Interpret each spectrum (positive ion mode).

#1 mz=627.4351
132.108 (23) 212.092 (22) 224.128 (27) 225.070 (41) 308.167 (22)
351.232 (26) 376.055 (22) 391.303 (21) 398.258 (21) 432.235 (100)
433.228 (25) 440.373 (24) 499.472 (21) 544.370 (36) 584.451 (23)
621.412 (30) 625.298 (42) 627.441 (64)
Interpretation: No annotation. RT = 10.3 min

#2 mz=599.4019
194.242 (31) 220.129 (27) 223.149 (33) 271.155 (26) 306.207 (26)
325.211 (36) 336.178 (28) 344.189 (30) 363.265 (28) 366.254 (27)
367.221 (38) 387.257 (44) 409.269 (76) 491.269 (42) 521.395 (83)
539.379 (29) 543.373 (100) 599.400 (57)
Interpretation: Precursor loses C2H4O2 to 539.379. RT = 9.1 min

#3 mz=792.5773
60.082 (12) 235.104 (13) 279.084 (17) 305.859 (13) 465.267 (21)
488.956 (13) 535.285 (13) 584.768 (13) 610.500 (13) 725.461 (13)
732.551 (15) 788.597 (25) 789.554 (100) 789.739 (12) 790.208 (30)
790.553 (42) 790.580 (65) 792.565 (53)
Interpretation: Precursor loses C2H4O2 to 732.551. Fragments with one fitting formula: 60.082 C3H10N+. RT = 12.5 min

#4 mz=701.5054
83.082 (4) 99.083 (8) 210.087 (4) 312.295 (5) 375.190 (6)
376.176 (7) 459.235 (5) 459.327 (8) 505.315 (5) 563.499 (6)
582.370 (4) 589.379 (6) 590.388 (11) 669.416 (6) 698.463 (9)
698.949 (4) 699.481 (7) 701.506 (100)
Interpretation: Ion formula probably C39H74O8P+. Another ion of the same compound would help confirm this. RT = 10.6 min

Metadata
Organism: Staphylococcus aureus
Mass spectrometer: maXis
Study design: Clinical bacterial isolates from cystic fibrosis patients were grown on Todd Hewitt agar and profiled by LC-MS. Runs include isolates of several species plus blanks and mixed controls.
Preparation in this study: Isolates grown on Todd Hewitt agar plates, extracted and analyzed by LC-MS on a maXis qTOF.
Material: clinical isolate from cystic fibrosis patient
Medium: Todd Hewitt agar
Dataset: CF Strains Todd Hewitt Agar
Repository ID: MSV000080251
